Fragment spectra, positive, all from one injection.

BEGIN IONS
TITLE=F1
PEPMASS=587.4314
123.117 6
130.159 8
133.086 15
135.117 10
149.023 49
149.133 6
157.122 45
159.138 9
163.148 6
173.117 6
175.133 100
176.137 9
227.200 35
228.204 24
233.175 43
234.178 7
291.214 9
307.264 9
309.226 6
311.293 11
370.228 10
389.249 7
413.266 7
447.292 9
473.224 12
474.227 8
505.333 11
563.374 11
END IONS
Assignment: Small ions: 163.148 C12H19+, 149.133 C11H17+, 135.117 C10H15+, 130.159 C8H20N+, 123.117 C9H15+. No confident formula. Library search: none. RT 49.0 min.

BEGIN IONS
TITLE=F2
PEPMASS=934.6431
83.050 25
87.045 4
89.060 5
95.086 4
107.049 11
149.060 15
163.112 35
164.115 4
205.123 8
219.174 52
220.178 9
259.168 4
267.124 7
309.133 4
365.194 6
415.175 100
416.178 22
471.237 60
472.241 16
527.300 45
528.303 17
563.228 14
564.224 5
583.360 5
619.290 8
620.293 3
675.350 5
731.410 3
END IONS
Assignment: Small ions: 107.049 C7H7O+, 83.050 C5H7O+. No confident formula. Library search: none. RT 48.9 min.

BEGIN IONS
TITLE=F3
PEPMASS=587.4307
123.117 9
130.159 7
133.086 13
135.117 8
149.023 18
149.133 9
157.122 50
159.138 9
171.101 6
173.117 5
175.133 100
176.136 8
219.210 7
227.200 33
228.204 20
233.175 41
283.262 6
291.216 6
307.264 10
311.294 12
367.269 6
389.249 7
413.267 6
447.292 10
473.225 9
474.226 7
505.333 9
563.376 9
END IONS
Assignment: Small ions: 149.133 C11H17+, 135.117 C10H15+, 130.159 C8H20N+, 123.117 C9H15+. No confident formula. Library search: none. RT 48.8 min.

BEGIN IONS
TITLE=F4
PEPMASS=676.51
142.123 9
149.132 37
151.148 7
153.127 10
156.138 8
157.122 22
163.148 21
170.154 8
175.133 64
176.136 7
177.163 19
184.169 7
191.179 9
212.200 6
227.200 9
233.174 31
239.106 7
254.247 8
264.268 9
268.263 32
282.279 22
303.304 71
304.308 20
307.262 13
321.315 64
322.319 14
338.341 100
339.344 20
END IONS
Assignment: Small ions: 163.148 C12H19+, 151.148 C11H19+, 149.132 C11H17+. No confident formula. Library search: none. RT 48.8 min.

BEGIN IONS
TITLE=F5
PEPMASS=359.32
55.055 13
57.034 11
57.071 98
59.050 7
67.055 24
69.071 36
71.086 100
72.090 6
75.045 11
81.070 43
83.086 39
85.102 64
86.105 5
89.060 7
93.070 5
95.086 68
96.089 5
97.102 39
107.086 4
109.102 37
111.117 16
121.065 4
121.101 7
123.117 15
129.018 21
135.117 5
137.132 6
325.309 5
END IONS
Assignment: Small ions: 137.132 C10H17+, 123.117 C9H15+, 121.101 C9H13+, 111.117 C8H15+, 109.102 C8H13+, 97.102 C7H13+, 95.086 C7H11+, 93.070 C7H9+, 89.060 C4H9O2+, 85.102 C6H13+, 83.086 C6H11+, 81.070 C6H9+, 75.045 C3H7O2+, 71.086 C5H11+, 69.071 C5H9+, 67.055 C5H7+, 59.050 C3H7O+, 57.071 C4H9+, 57.034 C3H5O+, 55.055 C4H7+. No confident formula. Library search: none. RT 48.8 min.

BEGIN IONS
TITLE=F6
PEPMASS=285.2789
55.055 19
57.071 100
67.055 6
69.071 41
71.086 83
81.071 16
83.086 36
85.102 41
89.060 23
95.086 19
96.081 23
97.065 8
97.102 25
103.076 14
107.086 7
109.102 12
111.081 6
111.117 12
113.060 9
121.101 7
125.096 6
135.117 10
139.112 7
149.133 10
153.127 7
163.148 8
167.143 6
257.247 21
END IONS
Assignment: Small ions: 111.117 C8H15+, 103.076 C5H11O2+, 97.102 C7H13+, 89.060 C4H9O2+, 85.102 C6H13+, 83.086 C6H11+, 81.071 C6H9+, 71.086 C5H11+, 69.071 C5H9+, 67.055 C5H7+, 57.071 C4H9+, 55.055 C4H7+. Possible markers: 89.060 (polyethylene glycol unit). No confident formula. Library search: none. RT 49.0 min.

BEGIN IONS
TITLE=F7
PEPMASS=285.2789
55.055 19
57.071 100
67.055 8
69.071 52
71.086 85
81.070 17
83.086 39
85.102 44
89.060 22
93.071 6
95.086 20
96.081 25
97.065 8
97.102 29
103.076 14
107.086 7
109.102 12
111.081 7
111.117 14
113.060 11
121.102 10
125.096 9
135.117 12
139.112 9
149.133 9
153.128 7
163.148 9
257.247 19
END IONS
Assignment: Small ions: 111.117 C8H15+, 103.076 C5H11O2+, 97.102 C7H13+, 89.060 C4H9O2+, 85.102 C6H13+, 83.086 C6H11+, 81.070 C6H9+, 71.086 C5H11+, 69.071 C5H9+, 67.055 C5H7+, 57.071 C4H9+, 55.055 C4H7+. Possible markers: 89.060 (polyethylene glycol unit). No confident formula. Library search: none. RT 48.8 min.

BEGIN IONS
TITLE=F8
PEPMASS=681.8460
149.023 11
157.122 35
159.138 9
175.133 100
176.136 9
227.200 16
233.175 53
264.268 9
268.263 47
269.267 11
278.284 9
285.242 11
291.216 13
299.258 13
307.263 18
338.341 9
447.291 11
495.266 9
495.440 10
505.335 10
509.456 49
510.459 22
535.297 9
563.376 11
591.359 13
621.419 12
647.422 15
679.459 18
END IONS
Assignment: No confident formula. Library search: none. RT 48.8 min.

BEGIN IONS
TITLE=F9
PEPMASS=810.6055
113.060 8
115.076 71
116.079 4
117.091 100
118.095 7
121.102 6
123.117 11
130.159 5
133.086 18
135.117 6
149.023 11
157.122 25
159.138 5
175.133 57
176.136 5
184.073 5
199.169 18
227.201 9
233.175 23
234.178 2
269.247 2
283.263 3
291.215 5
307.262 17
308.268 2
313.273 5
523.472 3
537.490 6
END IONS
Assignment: Small ions: 135.117 C10H15+, 130.159 C8H20N+, 123.117 C9H15+, 121.102 C9H13+, 117.091 C6H13O2+, 115.076 C6H11O2+, 113.060 C6H9O2+. No confident formula. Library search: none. RT 49.0 min.

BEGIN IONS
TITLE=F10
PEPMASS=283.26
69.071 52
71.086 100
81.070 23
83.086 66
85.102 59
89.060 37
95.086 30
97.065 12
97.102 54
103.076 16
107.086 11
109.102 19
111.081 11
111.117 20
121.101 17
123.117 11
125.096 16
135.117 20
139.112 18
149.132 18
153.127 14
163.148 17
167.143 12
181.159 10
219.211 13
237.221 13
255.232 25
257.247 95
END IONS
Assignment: Small ions: 83.086 C6H11+, 81.070 C6H9+, 71.086 C5H11+, 69.071 C5H9+. No confident formula. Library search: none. RT 48.8 min.

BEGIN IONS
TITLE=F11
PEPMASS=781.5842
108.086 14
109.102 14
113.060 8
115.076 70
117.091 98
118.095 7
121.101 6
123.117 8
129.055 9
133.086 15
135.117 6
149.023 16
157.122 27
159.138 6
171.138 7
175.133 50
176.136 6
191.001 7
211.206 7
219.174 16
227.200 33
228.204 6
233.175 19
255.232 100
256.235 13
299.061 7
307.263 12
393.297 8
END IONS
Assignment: Small ions: 135.117 C10H15+, 123.117 C9H15+, 121.101 C9H13+, 117.091 C6H13O2+, 115.076 C6H11O2+, 113.060 C6H9O2+, 109.102 C8H13+. No confident formula. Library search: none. RT 48.9 min.

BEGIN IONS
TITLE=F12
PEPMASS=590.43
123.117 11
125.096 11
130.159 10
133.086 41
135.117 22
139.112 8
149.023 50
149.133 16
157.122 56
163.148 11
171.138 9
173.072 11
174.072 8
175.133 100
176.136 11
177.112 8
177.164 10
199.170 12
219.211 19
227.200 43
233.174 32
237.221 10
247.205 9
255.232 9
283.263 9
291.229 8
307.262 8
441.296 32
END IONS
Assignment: Small ions: 163.148 C12H19+, 149.133 C11H17+, 135.117 C10H15+, 130.159 C8H20N+, 123.117 C9H15+. No confident formula. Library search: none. RT 48.8 min.

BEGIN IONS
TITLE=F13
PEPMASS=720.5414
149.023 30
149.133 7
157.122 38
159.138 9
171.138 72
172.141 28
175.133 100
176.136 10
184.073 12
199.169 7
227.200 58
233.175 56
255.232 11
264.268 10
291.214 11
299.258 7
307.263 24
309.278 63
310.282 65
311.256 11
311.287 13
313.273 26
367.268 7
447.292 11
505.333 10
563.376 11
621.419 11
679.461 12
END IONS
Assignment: Small ions: 149.133 C11H17+. No confident formula. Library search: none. RT 48.9 min.

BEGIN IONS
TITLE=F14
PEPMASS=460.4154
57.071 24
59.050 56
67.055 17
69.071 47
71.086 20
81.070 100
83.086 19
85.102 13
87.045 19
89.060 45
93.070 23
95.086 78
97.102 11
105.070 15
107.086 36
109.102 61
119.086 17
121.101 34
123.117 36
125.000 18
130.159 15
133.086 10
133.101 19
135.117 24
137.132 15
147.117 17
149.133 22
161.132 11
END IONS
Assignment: Small ions: 161.132 C12H17+, 149.133 C11H17+, 147.117 C11H15+, 137.132 C10H17+, 135.117 C10H15+, 130.159 C8H20N+, 123.117 C9H15+, 121.101 C9H13+, 119.086 C9H11+, 109.102 C8H13+, 107.086 C8H11+, 105.070 C8H9+, 97.102 C7H13+, 95.086 C7H11+, 93.070 C7H9+, 89.060 C4H9O2+, 87.045 C4H7O2+, 85.102 C6H13+, 83.086 C6H11+, 81.070 C6H9+, 71.086 C5H11+, 69.071 C5H9+, 67.055 C5H7+, 59.050 C3H7O+, 57.071 C4H9+. Possible markers: 89.060 (polyethylene glycol unit). No confident formula. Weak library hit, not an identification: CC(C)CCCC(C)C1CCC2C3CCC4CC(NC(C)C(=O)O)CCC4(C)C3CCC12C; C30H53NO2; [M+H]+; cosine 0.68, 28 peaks. RT 48.8 min.

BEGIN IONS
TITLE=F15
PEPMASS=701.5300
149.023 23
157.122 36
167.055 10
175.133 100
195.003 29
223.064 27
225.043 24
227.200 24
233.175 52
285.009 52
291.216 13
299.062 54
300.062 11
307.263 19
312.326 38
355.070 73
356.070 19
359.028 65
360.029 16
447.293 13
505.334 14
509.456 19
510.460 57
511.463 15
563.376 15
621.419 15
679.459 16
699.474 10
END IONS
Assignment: Reads as siloxane background ion. RT 48.9 min.

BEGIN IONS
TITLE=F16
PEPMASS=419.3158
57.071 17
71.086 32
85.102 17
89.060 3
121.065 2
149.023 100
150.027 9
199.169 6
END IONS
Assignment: Small ions: 85.102 C6H13+, 71.086 C5H11+, 57.071 C4H9+. No confident formula. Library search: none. RT 48.9 min.

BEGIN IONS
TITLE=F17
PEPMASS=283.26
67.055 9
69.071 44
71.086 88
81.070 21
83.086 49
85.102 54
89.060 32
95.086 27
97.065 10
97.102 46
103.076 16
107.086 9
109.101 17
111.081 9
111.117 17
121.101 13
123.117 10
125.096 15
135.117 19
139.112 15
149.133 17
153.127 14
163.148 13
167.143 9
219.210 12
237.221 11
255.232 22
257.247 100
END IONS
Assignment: Small ions: 83.086 C6H11+, 81.070 C6H9+, 71.086 C5H11+, 69.071 C5H9+, 67.055 C5H7+. No confident formula. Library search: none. RT 49.0 min.

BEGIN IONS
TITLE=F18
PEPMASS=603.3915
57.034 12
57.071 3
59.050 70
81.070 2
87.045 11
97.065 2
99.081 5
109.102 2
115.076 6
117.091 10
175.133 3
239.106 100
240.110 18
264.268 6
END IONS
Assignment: Small ions: 115.076 C6H11O2+, 99.081 C6H11O+, 87.045 C4H7O2+, 59.050 C3H7O+, 57.034 C3H5O+. No confident formula. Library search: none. RT 48.9 min.

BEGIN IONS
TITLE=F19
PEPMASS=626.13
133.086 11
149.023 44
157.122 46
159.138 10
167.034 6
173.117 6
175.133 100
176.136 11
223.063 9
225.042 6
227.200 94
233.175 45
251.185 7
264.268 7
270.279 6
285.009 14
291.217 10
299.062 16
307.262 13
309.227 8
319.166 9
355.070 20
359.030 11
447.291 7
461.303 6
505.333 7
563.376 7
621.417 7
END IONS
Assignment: Reads as siloxane background ion. A better scan would help confirm this. RT 48.9 min.

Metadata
Organism or sample type: Theonella swinhoei
Mass spectrometer: Q Exactive
Preparation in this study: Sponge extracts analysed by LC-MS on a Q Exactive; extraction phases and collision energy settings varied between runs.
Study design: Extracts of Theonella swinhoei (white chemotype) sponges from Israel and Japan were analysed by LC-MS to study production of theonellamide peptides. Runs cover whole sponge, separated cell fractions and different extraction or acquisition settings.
Dataset: Theonella swinhoei (white chemotype)
